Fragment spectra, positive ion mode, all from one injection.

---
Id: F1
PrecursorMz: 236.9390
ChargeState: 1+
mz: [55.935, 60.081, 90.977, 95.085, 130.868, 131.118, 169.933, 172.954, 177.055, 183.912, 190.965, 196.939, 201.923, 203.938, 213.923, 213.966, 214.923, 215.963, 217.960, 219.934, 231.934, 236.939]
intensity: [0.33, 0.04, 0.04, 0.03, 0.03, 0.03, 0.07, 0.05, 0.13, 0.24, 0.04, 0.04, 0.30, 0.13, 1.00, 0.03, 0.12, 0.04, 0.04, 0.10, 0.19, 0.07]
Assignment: Reads as inorganic or metal-containing ion. Eluted at 1.6 min.

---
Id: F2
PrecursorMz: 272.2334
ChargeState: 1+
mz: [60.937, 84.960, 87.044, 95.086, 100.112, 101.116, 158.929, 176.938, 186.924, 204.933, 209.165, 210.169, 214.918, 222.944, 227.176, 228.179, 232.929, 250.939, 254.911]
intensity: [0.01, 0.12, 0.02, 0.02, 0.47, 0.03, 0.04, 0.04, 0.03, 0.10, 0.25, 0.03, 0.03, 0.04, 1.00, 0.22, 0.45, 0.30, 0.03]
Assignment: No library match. Formula: undetermined. Losses from the precursor: C2H7N to 227.176. By mass alone: 100.112 C6H14N+. Eluted at 1.6 min.

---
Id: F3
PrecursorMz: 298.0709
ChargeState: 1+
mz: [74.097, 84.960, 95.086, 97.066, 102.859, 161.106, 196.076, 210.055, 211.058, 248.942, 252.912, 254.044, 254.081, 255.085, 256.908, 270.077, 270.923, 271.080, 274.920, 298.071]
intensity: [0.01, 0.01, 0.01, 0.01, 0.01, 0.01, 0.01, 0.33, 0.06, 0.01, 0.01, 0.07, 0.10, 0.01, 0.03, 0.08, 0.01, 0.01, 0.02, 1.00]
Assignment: Best ion formula, uncertain: C16H12NO5+. Eluted at 1.6 min.
Assigned peaks: 210.055 = C13H8NO2+; 254.044 = C14H8NO4+; 254.081 = C15H12NO3+; 270.077 = C15H12NO4+; 298.071 = C16H12NO5+ precursor

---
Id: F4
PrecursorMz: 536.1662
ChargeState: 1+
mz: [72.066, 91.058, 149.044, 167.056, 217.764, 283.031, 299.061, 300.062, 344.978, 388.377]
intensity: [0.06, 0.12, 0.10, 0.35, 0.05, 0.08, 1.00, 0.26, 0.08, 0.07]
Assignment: Reads as siloxane background ion. Eluted at 1.6 min.

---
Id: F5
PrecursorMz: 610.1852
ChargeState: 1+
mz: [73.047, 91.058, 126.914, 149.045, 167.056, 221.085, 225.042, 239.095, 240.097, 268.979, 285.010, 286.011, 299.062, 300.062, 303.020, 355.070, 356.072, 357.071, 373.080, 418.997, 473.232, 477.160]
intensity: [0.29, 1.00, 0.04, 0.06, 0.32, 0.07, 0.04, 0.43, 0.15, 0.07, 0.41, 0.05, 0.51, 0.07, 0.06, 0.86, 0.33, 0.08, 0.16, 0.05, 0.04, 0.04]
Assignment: Reads as siloxane background ion. Eluted at 1.7 min.

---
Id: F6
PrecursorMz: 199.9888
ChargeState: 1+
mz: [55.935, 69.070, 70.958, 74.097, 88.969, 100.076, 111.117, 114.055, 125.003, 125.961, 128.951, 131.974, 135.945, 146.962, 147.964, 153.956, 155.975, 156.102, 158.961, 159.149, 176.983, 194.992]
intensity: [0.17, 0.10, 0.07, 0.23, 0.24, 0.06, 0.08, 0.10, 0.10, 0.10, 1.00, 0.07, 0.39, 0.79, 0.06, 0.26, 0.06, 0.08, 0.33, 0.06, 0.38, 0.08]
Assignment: Reads as inorganic or metal-containing ion. Eluted at 1.7 min.

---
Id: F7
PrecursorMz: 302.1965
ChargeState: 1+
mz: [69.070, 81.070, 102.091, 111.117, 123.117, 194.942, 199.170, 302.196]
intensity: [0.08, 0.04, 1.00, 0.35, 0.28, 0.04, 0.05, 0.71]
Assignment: Tentatively CC1(C)CC(OC(=O)CCC(=O)O)CC(C)(C)N1CCO (C15H27NO5, [M+H]+). Eluted at 1.7 min.
Assigned peaks: 69.070 = C5H9+; 81.070 = C6H9+; 102.091 = C5H12NO+; 111.117 = C8H15+; 123.117 = C9H15+; 199.170 = C12H23O2+; 302.196 = C15H28NO5+ precursor
Chance of each structure for C15H27NO5 [M+H]+: CC1(C)CC(OC(=O)CCC(=O)O)CC(C)(C)N1CCO (68%); other (32%)

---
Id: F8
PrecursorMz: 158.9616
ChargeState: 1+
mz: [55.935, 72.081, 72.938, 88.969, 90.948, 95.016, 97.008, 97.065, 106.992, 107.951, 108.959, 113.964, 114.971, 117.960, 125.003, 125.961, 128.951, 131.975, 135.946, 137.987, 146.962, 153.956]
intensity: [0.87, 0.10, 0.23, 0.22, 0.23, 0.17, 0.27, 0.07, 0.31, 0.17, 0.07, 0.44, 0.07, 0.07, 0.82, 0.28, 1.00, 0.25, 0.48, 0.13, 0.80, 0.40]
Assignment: Reads as inorganic or metal-containing ion. Eluted at 1.7 min.

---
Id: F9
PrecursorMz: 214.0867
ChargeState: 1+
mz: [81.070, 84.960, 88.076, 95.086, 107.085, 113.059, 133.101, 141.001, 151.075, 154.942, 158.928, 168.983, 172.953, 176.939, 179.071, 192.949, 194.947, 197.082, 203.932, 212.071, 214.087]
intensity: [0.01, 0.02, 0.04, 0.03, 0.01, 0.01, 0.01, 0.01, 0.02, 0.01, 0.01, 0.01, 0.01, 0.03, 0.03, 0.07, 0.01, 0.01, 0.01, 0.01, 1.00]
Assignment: Best ion formula, uncertain: C13H12NO2+. Possibly formed in the source. Eluted at 1.7 min.

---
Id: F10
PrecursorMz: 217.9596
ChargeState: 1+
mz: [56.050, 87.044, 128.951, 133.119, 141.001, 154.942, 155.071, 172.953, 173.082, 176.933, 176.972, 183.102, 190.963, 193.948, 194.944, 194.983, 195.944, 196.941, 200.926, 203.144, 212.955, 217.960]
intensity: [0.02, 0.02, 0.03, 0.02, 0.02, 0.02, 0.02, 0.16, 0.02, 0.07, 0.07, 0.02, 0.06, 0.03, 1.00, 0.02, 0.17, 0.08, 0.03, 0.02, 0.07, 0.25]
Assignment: Reads as inorganic or metal-containing ion. Eluted at 1.7 min.

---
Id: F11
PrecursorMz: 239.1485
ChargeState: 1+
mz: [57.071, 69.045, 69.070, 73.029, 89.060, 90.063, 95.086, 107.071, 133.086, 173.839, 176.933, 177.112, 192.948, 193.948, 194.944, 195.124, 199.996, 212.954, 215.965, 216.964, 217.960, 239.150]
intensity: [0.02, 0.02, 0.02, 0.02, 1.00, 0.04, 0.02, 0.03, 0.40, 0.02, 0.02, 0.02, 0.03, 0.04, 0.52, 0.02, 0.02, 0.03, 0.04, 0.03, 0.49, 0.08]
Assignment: [M+H]+ of C10H22O6; probably pentaethylene glycol, OCCOCCOCCOCCOCCO or a near isomer. Eluted at 1.7 min.
Assigned peaks: 89.060 = C4H9O2+; 133.086 = C6H13O3+; 239.150 = C10H23O6+ precursor
Chance of each structure for C10H22O6 [M+H]+: pentaethylene glycol, OCCOCCOCCOCCOCCO (37%); other (63%)

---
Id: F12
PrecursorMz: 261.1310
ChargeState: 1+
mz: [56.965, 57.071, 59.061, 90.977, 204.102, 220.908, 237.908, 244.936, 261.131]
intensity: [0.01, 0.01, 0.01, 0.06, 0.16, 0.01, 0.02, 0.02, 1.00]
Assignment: Composition C10H22NaO6+; not identified further. This ion alone may not settle the call. Eluted at 1.7 min.

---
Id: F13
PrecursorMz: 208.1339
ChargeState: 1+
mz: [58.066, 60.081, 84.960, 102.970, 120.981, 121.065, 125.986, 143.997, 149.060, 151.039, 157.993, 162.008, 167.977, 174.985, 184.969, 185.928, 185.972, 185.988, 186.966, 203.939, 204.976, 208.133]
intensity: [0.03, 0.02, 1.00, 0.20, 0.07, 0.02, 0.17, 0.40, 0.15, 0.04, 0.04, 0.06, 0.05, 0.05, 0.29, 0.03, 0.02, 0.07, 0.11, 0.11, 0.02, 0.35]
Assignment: Best ion formula, uncertain: C12H18NO2+. Much of the strong signal is not assigned to this ion. Eluted at 1.7 min.

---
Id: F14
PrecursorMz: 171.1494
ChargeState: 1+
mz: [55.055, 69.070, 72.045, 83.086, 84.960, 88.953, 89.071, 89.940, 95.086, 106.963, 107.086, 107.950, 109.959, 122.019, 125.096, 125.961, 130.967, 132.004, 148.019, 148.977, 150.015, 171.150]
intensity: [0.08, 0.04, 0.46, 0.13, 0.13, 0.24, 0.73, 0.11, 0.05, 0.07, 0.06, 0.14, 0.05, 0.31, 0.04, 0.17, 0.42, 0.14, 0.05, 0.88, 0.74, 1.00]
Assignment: Best ion formula, uncertain: C9H19N2O+. This scan alone may not settle the call. Much of the strong signal is not assigned to this ion. Eluted at 1.7 min.

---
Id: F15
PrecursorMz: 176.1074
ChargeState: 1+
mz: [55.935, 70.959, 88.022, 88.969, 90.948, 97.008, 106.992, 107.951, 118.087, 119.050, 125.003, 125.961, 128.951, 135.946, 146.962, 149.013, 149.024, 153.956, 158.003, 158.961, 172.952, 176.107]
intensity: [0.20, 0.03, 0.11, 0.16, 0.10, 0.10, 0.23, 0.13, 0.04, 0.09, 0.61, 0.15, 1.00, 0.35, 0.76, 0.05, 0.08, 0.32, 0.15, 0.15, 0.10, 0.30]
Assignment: Best ion formula, uncertain: C11H14NO+. This ion alone may not settle the call. Much of the strong signal is not assigned to this ion. Eluted at 1.7 min.

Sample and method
Mass spectrometer: Q Exactive
Preparation in this study: C18 reversed-phase UHPLC, Thermo Q Exactive, positive mode LC-MS/MS.
Run type: standard
Method: C18 RP UHPLC, positive LC-MS/MS, Q Exactive
Material: standard mix
Project: Kulomo-related molecule 94NPD1
